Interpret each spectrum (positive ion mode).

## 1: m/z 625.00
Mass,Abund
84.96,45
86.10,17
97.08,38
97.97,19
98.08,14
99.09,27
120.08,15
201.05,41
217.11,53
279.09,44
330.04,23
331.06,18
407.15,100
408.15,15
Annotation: Reads as inorganic or metal-containing ion. A better scan would help confirm this. Estimated probability 0.78. It comes off at 2.3 min.

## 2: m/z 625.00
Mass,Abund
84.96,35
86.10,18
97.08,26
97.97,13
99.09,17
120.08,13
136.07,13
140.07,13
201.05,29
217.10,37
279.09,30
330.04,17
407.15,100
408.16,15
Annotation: Reads as inorganic or metal-containing ion. A better scan would help confirm this. Estimated probability 0.78. It comes off at 2.3 min.

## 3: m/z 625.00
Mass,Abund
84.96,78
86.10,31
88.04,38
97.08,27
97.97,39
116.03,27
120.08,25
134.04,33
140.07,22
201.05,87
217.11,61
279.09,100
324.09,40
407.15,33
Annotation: Reads as inorganic or metal-containing ion. A better scan would help confirm this. Estimated probability 0.78. It comes off at 2.2 min.

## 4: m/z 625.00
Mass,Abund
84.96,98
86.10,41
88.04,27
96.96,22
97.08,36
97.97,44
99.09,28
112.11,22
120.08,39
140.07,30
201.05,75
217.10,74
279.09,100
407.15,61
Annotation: Reads as inorganic or metal-containing ion. A better scan would help confirm this. Estimated probability 0.78. It comes off at 2.3 min.

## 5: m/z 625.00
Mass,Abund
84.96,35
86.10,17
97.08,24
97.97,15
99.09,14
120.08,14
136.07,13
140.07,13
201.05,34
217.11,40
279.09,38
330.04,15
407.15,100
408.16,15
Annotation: Reads as inorganic or metal-containing ion. A better scan would help confirm this. Estimated probability 0.78. It comes off at 2.3 min.

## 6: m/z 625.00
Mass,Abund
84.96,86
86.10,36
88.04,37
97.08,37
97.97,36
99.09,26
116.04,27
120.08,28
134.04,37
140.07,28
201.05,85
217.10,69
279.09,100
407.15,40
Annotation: Reads as inorganic or metal-containing ion. A better scan would help confirm this. Estimated probability 0.78. It comes off at 2.2 min.

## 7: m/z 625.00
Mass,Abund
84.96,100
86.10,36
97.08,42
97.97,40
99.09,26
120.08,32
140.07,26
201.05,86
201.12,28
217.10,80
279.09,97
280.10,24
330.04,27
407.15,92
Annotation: Reads as inorganic or metal-containing ion. A better scan would help confirm this. Estimated probability 0.78. It comes off at 2.3 min.

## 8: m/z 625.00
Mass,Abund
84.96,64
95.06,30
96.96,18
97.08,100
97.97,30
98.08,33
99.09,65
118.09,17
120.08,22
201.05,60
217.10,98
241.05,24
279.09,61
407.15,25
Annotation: Reads as inorganic or metal-containing ion. A better scan would help confirm this. Estimated probability 0.78. It comes off at 2.3 min.

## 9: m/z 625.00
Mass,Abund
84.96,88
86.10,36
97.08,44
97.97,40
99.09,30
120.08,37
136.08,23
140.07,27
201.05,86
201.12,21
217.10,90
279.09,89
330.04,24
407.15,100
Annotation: Reads as inorganic or metal-containing ion. A better scan would help confirm this. Estimated probability 0.78. It comes off at 2.3 min.

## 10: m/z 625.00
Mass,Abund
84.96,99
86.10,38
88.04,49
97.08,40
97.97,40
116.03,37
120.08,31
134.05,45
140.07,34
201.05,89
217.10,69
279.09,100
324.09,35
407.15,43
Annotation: Reads as inorganic or metal-containing ion. A better scan would help confirm this. Estimated probability 0.78. It comes off at 2.2 min.

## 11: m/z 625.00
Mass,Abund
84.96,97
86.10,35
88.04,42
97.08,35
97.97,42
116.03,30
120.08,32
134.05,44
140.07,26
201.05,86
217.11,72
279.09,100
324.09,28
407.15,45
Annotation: Reads as inorganic or metal-containing ion. A better scan would help confirm this. Estimated probability 0.78. It comes off at 2.2 min.

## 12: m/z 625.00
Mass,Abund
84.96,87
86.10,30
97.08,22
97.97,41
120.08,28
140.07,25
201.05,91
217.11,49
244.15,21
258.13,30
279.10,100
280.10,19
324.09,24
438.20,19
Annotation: Reads as inorganic or metal-containing ion. A better scan would help confirm this. Estimated probability 0.78. It comes off at 2.2 min.

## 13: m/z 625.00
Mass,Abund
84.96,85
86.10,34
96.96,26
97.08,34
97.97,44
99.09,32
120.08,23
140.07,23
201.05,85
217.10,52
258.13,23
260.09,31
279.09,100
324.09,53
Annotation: Reads as inorganic or metal-containing ion. A better scan would help confirm this. Estimated probability 0.78. It comes off at 2.2 min.

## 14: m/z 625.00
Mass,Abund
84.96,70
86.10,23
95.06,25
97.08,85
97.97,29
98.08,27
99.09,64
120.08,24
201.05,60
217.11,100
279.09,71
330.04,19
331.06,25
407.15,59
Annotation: Reads as inorganic or metal-containing ion. A better scan would help confirm this. Estimated probability 0.78. It comes off at 2.3 min.

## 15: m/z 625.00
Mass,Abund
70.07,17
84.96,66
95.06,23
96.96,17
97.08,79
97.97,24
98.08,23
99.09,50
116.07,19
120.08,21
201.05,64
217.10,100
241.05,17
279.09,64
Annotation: Reads as inorganic or metal-containing ion. A better scan would help confirm this. Estimated probability 0.78. It comes off at 2.3 min.

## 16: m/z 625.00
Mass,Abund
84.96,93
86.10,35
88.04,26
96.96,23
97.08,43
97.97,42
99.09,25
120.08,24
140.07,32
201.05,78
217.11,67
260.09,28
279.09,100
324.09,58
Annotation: Reads as inorganic or metal-containing ion. A better scan would help confirm this. Estimated probability 0.78. It comes off at 2.2 min.

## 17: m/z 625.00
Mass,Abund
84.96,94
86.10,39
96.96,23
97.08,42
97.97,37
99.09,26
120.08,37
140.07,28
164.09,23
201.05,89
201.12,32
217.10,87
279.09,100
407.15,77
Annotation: Reads as inorganic or metal-containing ion. A better scan would help confirm this. Estimated probability 0.78. It comes off at 2.3 min.

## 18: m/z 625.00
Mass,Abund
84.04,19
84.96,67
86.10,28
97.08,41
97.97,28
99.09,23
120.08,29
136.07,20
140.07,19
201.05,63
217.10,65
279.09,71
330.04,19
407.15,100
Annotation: Reads as inorganic or metal-containing ion. A better scan would help confirm this. Estimated probability 0.78. It comes off at 2.3 min.

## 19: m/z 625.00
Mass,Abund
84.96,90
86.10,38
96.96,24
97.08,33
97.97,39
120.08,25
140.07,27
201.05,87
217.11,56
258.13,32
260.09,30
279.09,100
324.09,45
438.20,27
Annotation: Reads as inorganic or metal-containing ion. A better scan would help confirm this. Estimated probability 0.78. It comes off at 2.2 min.

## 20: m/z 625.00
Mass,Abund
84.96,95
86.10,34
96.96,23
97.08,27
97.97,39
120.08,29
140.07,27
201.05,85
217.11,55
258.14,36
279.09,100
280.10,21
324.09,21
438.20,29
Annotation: Reads as inorganic or metal-containing ion. A better scan would help confirm this. Estimated probability 0.78. It comes off at 2.2 min.

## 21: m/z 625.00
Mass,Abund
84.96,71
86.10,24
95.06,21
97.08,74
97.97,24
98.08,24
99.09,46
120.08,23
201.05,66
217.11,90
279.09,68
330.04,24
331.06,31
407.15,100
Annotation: Reads as inorganic or metal-containing ion. A better scan would help confirm this. Estimated probability 0.78. It comes off at 2.3 min.

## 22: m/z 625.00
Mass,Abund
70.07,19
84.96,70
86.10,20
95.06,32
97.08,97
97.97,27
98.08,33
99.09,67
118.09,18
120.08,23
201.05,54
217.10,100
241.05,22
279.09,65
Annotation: Reads as inorganic or metal-containing ion. A better scan would help confirm this. Estimated probability 0.78. It comes off at 2.3 min.

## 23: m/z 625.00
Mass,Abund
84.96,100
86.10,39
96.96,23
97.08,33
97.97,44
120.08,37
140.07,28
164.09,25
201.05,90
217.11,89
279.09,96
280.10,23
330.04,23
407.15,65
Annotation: Reads as inorganic or metal-containing ion. A better scan would help confirm this. Estimated probability 0.78. It comes off at 2.3 min.

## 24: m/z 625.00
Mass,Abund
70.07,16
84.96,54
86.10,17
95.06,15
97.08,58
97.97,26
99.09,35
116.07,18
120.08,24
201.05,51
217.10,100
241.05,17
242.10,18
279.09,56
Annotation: Reads as inorganic or metal-containing ion. A better scan would help confirm this. Estimated probability 0.78. It comes off at 2.3 min.

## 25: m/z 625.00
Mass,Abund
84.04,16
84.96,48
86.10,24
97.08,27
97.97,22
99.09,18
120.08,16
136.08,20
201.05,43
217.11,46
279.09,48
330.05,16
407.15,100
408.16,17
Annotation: Reads as inorganic or metal-containing ion. A better scan would help confirm this. Estimated probability 0.78. It comes off at 2.3 min.

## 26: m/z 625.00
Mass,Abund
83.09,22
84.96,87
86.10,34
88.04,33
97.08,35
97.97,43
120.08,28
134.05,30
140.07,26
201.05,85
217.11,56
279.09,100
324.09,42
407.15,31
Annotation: Reads as inorganic or metal-containing ion. A better scan would help confirm this. Estimated probability 0.78. It comes off at 2.2 min.

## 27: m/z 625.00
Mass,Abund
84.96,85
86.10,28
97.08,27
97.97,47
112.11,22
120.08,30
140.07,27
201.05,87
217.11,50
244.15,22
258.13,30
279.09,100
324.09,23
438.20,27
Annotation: Reads as inorganic or metal-containing ion. A better scan would help confirm this. Estimated probability 0.78. It comes off at 2.2 min.

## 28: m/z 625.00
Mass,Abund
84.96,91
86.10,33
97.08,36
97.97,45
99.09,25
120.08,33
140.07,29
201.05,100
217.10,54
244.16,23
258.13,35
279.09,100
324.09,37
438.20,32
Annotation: Reads as inorganic or metal-containing ion. A better scan would help confirm this. Estimated probability 0.78. It comes off at 2.2 min.

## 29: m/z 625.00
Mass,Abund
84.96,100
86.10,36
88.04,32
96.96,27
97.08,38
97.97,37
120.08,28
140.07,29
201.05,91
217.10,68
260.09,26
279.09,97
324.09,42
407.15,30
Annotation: Reads as inorganic or metal-containing ion. A better scan would help confirm this. Estimated probability 0.78. It comes off at 2.2 min.

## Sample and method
Source given for the study: cover crops
Sample: setting: hydroponic; material: root exudate; method: UPLC T3 column, positive mode, Q-TOF DIA
Project: CoverCrop RootExudates LCMS/MS DIA
Keywords: cover crops, root exudates
Repository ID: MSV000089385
